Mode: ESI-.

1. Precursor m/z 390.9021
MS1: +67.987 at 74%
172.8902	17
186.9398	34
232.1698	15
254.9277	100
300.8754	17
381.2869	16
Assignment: Reads as inorganic or metal-containing ion. Estimated probability 0.65. RT = 23.4 min Energy setting: 25.

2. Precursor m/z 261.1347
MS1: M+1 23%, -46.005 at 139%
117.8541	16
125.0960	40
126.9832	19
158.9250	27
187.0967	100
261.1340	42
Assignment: Tentative composition C12H21O6-. RT = 23.3 min Energy setting: 25.

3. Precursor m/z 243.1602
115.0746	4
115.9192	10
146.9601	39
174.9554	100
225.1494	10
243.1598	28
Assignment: Tentative composition C13H23O4-. Some main peaks are unassigned, so the spectrum may be mixed. The spectrum may be mixed. RT = 23.4 min Energy setting: 25.

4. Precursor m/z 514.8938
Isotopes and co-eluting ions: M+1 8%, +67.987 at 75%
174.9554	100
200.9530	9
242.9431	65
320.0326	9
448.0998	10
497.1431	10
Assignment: Reads as inorganic or metal-containing ion. Estimated probability 0.65. RT = 23.3 min Energy setting: 25.

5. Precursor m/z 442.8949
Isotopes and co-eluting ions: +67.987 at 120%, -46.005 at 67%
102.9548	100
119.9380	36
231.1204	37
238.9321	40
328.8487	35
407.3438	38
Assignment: Reads as inorganic or metal-containing ion. Estimated probability 0.65. RT = 23.3 min Energy setting: 25.

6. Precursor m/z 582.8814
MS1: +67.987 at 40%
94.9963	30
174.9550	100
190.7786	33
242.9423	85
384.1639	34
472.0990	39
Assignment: Reads as inorganic or metal-containing ion. A better scan would help confirm this. Estimated probability 0.78. RT = 23.4 min Energy setting: 25.

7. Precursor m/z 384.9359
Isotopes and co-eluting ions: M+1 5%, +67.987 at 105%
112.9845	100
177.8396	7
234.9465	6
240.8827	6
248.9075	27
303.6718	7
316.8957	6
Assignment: Reads as inorganic or metal-containing ion. Estimated probability 0.65. RT = 23.4 min Energy setting: 25.

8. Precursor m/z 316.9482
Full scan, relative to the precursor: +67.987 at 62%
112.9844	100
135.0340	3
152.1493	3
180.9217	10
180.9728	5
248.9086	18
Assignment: Reads as inorganic or metal-containing ion. Estimated probability 0.80. RT = 23.3 min Energy setting: 25.

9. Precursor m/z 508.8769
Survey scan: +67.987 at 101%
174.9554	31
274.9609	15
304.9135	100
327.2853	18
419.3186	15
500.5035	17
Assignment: Reads as inorganic or metal-containing ion. Estimated probability 0.65. RT = 23.3 min Energy setting: 25.

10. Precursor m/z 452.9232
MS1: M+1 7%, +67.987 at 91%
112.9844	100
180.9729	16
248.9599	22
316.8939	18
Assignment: Reads as inorganic or metal-containing ion. Estimated probability 0.80. RT = 23.3 min Energy setting: 25.

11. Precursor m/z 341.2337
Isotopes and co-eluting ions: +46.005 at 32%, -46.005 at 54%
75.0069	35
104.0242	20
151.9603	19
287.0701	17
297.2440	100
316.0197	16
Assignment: Tentative composition C19H33O5-. Some main peaks are unassigned, so the spectrum may be mixed. RT = 23.3 min Energy setting: 25.

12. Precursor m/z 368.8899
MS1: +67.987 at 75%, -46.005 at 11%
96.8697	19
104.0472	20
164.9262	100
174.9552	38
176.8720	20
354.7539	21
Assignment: Reads as inorganic or metal-containing ion. Estimated probability 0.65. RT = 23.4 min Energy setting: 25.

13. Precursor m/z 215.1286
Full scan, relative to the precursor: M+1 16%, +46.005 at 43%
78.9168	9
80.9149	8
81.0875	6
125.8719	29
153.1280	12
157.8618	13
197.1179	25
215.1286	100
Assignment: Likely formula C11H20O4 ([M-H]-, ion C11H19O4-). RT = 23.3 min Energy setting: 25.

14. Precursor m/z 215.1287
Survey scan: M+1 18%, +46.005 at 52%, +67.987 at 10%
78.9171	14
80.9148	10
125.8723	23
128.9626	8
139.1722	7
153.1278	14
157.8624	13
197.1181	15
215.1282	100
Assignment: Likely formula C11H20O4 ([M-H]-, ion C11H19O4-). RT = 23.4 min Energy setting: 25.

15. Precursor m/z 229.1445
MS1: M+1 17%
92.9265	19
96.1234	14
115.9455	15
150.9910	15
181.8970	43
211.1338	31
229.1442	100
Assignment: Tentative composition C12H21O4-. RT = 23.4 min Energy setting: 25.

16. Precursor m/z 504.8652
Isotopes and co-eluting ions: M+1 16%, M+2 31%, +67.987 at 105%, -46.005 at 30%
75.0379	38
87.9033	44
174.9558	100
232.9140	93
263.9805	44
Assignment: Reads as inorganic or metal-containing ion. Estimated probability 0.65. RT = 23.4 min Energy setting: 25.

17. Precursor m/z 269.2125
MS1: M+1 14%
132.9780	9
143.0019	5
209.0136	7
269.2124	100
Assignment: Composition C16H29O3-; not identified further. A better scan would help confirm this. RT = 23.3 min Energy setting: 25.

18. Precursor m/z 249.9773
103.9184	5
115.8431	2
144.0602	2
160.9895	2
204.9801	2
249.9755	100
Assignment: Reads as inorganic or metal-containing ion. Estimated probability 0.65. RT = 23.4 min Energy setting: 25.

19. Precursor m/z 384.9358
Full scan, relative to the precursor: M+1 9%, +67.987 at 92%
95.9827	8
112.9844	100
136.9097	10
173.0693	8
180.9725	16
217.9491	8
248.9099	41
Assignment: Likely salt cluster ion: C6O6F9Na2-. Estimated probability 0.94. RT = 23.3 min Energy setting: 25.

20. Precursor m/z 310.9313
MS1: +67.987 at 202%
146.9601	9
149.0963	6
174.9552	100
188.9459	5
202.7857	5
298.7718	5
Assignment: Reads as inorganic or metal-containing ion. Estimated probability 0.80. RT = 23.3 min Energy setting: 25.

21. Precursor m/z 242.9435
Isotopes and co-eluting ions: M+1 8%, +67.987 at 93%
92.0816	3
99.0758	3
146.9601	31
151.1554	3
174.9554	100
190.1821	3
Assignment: Reads as inorganic or metal-containing ion. Estimated probability 0.65. RT = 23.3 min Energy setting: 25.

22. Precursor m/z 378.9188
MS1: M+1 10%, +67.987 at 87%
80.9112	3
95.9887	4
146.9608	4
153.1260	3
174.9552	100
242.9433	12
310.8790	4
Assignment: Reads as inorganic or metal-containing ion. Estimated probability 0.80. RT = 23.3 min Energy setting: 25.

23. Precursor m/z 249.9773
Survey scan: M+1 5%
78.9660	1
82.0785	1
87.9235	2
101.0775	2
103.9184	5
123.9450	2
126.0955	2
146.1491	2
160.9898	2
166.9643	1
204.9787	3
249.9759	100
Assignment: Reads as inorganic or metal-containing ion. A better scan would help confirm this. Estimated probability 0.78. RT = 23.3 min Energy setting: 25.

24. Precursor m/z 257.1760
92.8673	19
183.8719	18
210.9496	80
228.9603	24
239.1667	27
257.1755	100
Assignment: Tentative composition C14H25O4-. RT = 23.3 min Energy setting: 25.

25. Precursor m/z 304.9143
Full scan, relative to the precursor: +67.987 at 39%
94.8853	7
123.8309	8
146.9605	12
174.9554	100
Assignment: Reads as inorganic or metal-containing ion. Estimated probability 0.65. RT = 23.3 min Energy setting: 25.

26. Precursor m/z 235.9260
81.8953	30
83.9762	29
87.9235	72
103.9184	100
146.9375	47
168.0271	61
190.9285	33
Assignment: Reads as inorganic or metal-containing ion. Estimated probability 0.80. RT = 23.3 min Energy setting: 25.

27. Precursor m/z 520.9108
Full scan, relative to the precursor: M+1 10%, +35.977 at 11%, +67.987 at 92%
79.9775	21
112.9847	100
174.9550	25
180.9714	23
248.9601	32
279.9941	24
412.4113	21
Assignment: Reads as inorganic or metal-containing ion. Estimated probability 0.80. RT = 23.3 min Energy setting: 25.

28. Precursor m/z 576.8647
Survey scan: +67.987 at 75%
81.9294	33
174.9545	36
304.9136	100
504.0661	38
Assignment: Reads as inorganic or metal-containing ion. Estimated probability 0.65. RT = 23.4 min Energy setting: 25.

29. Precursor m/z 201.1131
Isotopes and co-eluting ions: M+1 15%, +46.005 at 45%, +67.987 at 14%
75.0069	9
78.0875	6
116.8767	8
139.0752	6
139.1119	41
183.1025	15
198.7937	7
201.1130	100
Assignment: Tentative composition C10H17O4-. Estimated probability 0.76. RT = 23.3 min Energy setting: 25.
Fragment ions: 139.1119 = C9H15O- (CH2O3 lost); 183.1025 = C10H15O3- (H2O lost); 201.1130 = precursor

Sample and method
Instrument: Thermo Q Exactive Orbitrap
Run details: run type: pooled QC; method: negative ion mode; sample source: Renal cancer cells (RCC4) Factor Value[Ion; chromatography: Reversed phase; ACQUITY UPLC CSH C18 (150 x 2.1mm,1.7um); material: Renal cancer cells (RCC4)
Project: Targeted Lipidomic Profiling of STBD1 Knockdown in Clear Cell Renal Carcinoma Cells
